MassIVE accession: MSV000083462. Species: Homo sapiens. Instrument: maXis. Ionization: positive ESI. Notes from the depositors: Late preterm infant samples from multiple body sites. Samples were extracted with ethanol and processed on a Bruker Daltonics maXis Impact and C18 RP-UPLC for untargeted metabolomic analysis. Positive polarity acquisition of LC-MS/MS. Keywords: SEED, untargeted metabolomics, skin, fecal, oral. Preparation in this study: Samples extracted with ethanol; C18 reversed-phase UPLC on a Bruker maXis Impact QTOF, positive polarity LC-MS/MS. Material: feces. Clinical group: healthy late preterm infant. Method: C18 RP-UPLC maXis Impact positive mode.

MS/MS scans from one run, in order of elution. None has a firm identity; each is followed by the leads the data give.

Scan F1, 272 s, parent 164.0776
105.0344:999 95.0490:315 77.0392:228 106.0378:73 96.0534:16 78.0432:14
Ion formula probably C10H11O2+. What was isolated is the M+1 isotope of that ion.

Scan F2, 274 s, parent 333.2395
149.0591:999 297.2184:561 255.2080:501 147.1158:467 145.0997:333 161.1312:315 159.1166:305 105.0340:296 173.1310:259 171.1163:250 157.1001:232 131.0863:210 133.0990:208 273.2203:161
Neutral losses: 2 H2O to 297.2184, C2H4O2 to 273.2203. C21H33O3+; most likely C21H32O3 as [M+H]+. No structure assigned.
Chance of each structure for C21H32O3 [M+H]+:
17-Hydroxypregnane-3,20-dione, CC(=O)C1(O)CCC2C3CCC4CC(=O)CCC4(C)C3CCC21C (6%)
Alfaxalone, CC(=O)C1CCC2C3CCC4CC(O)CCC4(C)C3C(=O)CC12C (4%)
none of these (90%)

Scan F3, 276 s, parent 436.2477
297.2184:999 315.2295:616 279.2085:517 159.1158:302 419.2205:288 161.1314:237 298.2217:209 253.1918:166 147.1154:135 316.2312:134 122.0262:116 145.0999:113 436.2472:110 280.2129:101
Neutral losses: NH3 to 419.2205. C24H38NO4S+; most likely C24H37NO4S as [M+H]+. No structure assigned.
Chance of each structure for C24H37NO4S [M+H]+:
CC(=O)C1C(SCC(N)C(=O)O)CC2C3CC=C4CC(O)CCC4(C)C3CCC21C (54%)
none of these (46%)

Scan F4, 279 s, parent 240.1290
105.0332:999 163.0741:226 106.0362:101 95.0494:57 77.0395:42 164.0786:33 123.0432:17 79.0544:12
Ion formula probably C13H19O4+. What was isolated is the M+1 isotope of that ion.

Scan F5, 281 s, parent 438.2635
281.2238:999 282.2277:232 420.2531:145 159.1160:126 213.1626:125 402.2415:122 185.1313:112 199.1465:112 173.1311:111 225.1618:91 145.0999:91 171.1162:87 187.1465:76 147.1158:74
Neutral losses: H2O to 420.2531, 2 H2O to 402.2415. C24H40NO4S+; most likely C24H39NO4S as [M+H]+. No structure assigned. Likely class: Steroids and steroid derivatives.

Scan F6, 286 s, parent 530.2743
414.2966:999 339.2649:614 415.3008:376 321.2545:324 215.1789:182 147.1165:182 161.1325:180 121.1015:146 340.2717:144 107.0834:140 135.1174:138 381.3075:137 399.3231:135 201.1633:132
Tentatively glycodeoxycholic acid 3-sulfate, CC(CCC(=O)NCC(=O)O)C1CCC2C3CCC4CC(OS(=O)(=O)O)CCC4(C)C3CC(O)C12C (C26H43NO8S, [M+H]+). Likely class: Steroids and steroid derivatives.
Chance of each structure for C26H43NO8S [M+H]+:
glycodeoxycholic acid 3-sulfate, CC(CCC(=O)NCC(=O)O)C1CCC2C3CCC4CC(OS(=O)(=O)O)CCC4(C)C3CC(O)C12C (53%)
CC(CCC(=O)NCC(=O)O)C1CCC2C3C(O)CC4CC(OS(=O)(=O)O)CCC4(C)C3CCC12C (9%)
glycochenodeoxycholic acid 7-sulfate, CC(CCC(=O)NCC(=O)O)C1CCC2C3C(OS(=O)(=O)O)CC4CC(O)CCC4(C)C3CCC12C (5%)
none of these (33%)

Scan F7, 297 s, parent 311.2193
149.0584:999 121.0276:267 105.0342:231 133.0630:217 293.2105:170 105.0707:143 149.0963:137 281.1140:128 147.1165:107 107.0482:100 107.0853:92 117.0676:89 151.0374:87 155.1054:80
Neutral losses: H2O to 293.2105. Ion formula probably C18H31O4+.

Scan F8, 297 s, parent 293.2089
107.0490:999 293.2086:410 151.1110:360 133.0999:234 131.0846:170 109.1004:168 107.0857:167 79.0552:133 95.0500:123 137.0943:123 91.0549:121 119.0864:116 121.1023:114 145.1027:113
Ion formula probably C18H29O3+.

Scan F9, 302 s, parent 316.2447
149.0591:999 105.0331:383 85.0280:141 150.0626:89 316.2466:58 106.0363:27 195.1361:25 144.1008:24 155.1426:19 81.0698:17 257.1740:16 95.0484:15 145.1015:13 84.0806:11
Ion formula probably C17H34NO4+.

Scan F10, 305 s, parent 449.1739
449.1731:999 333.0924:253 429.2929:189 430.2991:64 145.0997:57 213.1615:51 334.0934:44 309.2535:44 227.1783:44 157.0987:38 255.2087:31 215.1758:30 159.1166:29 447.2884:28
Ion formula probably C21H30NaO9+. A better scan would help confirm this.

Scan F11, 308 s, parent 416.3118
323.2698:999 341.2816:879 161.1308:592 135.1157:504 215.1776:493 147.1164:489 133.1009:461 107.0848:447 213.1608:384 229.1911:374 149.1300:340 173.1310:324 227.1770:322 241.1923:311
Neutral losses: C2H5NO2 to 341.2816. Composition C26H42NO3+; not identified further. Likely class: Steroids and steroid derivatives.

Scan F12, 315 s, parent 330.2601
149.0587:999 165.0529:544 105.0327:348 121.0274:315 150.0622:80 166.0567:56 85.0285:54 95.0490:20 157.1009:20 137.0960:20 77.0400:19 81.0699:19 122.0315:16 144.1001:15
Ion formula probably C18H36NO4+. A better scan would help confirm this.

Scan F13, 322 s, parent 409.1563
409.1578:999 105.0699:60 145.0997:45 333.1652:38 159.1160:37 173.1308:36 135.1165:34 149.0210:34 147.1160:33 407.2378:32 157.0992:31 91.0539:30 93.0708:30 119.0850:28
Ion formula probably C21H26N2NaO3S+. Another ion of the same compound would help confirm this.

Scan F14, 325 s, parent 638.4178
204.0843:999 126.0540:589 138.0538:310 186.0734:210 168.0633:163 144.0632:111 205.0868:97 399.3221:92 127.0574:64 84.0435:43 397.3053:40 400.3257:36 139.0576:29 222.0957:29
C35H60NO9+; most likely C35H59NO9 as [M+H]+. No structure assigned. Some main peaks are unassigned, so the spectrum may be mixed.

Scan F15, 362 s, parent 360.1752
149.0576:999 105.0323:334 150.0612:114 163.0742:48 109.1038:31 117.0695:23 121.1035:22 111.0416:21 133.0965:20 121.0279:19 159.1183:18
Ion formula probably C20H26NO5+. Some main peaks are unassigned, so the spectrum may be mixed.
